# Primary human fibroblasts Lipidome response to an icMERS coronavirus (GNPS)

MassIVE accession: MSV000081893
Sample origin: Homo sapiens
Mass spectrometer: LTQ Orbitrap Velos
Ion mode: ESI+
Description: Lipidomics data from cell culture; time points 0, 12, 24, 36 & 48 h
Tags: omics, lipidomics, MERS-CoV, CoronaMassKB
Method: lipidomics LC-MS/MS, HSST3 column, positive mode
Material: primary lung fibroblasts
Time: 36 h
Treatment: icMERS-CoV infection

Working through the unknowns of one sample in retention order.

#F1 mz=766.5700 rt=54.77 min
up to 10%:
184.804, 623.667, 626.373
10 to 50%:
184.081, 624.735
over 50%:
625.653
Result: Ion formula probably C44H81NO7P+. A better scan would help confirm this. Much of the strong signal is not assigned to this ion.

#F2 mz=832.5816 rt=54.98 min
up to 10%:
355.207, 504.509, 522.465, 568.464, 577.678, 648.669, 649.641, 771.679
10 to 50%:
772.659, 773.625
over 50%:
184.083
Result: Ion formula probably C48H83NO8P+. A better scan would help confirm this.

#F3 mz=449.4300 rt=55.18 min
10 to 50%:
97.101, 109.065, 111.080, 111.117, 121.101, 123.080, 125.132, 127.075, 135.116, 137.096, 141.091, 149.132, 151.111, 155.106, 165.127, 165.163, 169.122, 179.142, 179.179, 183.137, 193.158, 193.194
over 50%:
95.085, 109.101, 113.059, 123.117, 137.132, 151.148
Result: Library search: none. Formula: undetermined. Fragments with one fitting formula: 165.163 C12H21+, 151.148 C11H19+, 149.132 C11H17+, 137.132 C10H17+, 135.116 C10H15+, 125.132 C9H17+, 123.117 C9H15+, 121.101 C9H13+, 111.117 C8H15+, 109.101 C8H13+, 97.101 C7H13+, 95.085 C7H11+.

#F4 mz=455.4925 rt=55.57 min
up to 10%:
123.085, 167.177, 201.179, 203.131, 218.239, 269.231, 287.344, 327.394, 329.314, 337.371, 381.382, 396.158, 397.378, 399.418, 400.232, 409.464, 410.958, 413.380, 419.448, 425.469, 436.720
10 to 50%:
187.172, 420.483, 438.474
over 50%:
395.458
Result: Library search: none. Ranked ion formulas (unconfirmed): C29H63N2O+ 0.15.

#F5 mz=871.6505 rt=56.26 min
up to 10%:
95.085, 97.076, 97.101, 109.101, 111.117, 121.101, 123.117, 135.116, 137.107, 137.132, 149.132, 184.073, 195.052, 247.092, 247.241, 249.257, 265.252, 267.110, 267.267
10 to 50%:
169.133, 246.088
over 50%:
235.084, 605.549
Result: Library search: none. Formula: undetermined. Fragments with one fitting formula: 137.107 C8H13N2+, 97.076 C5H9N2+, 95.085 C7H11+.

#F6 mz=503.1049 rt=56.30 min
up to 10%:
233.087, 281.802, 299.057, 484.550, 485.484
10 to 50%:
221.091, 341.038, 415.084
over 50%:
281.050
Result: Likely siloxane background ion. A better scan would help confirm this.

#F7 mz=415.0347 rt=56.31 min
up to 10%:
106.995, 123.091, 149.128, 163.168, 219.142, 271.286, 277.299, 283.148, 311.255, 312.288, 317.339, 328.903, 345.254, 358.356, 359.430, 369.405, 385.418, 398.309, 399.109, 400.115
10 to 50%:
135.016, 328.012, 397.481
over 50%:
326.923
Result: Likely inorganic or metal-containing ion. A better scan would help confirm this.

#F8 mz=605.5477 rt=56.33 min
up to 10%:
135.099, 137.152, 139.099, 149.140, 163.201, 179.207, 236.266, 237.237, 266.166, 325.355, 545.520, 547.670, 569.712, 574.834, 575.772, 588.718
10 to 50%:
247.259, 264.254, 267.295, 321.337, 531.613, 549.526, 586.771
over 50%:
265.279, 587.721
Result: Ion formula C39H73O4+; adduct and structure open. A better scan would help confirm this.

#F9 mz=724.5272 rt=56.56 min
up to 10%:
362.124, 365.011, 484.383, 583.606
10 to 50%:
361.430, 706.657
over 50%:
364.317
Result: Ion formula C41H75NO7P+; adduct and structure open. A better scan would help confirm this. Much of the strong signal is not assigned to this ion.

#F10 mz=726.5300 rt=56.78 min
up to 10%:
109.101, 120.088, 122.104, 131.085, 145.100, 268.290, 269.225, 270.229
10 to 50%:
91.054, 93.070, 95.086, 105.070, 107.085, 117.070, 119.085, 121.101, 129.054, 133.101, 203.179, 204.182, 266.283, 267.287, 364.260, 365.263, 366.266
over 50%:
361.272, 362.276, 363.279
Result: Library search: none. Formula: undetermined. Fragments with one fitting formula: 133.101 C10H13+, 131.085 C10H11+, 121.101 C9H13+, 119.085 C9H11+, 117.070 C9H9+, 109.101 C8H13+, 107.085 C8H11+, 105.070 C8H9+, 95.086 C7H11+, 93.070 C7H9+, 91.054 C7H7+. Commonly read as 91.054 (benzyl or tropylium), though other structures fit.

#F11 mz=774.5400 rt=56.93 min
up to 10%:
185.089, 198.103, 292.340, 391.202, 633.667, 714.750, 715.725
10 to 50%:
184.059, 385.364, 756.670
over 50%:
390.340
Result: Ion formula C45H77NO7P+; adduct and structure open. Class: Glycerophospholipids. A better scan would help confirm this.
Peak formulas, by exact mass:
- 385.364 C24H49O3+
- 184.059 C8H10NO4+

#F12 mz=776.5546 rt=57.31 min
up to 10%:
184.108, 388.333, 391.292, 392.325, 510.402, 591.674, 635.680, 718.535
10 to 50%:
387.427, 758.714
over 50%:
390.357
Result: Likely the lipid PE 40:5 (C45H80NO8P, [M+H-H2O]+).
Peak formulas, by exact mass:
- 390.357 C22H48NO4+

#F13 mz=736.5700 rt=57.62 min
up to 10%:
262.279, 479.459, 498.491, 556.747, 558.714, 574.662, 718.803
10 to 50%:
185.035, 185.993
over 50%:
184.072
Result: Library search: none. Ranked ion formulas (unconfirmed): C41H79NNaO8+ 0.10.

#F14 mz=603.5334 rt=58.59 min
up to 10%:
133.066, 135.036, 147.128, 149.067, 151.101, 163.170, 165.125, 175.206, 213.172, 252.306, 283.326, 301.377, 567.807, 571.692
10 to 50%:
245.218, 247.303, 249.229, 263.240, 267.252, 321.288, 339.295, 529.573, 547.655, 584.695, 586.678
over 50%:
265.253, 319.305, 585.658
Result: Ion formula probably C39H71O4+.

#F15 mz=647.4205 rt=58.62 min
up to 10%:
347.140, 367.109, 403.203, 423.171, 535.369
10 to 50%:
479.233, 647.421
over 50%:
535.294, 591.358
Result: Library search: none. Ranked ion formulas (unconfirmed): C41H60O4P+ 0.16. Precursor loses C4H8 to 591.358.

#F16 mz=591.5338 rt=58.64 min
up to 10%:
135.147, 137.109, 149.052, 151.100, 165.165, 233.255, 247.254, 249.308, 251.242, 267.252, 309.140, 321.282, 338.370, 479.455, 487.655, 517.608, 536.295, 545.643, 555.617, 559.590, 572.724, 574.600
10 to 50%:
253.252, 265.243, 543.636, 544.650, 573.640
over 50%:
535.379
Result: Ion formula C38H71O4+; adduct and structure open. A better scan would help confirm this.

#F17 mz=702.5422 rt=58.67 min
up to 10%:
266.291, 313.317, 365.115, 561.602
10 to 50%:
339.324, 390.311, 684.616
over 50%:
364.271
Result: Ion formula probably C39H77NO7P+.

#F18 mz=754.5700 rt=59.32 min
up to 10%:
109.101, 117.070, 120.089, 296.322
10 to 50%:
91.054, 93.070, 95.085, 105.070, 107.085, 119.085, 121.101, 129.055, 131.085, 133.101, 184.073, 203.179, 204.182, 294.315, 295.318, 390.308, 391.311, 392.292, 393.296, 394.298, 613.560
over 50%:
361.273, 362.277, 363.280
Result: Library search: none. Formula: undetermined. Fragments with one fitting formula: 133.101 C10H13+, 131.085 C10H11+, 121.101 C9H13+, 119.085 C9H11+, 117.070 C9H9+, 109.101 C8H13+, 107.085 C8H11+, 105.070 C8H9+, 95.085 C7H11+, 93.070 C7H9+, 91.054 C7H7+. Commonly read as 91.054 (benzyl or tropylium), though other structures fit.

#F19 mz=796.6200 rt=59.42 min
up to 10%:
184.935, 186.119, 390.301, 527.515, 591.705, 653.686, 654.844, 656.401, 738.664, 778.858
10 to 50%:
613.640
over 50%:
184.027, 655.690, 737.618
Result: Ion formula probably C46H87NO7P+.
Peak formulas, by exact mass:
- 737.618 C45H86O5P+ loss of CHNO2
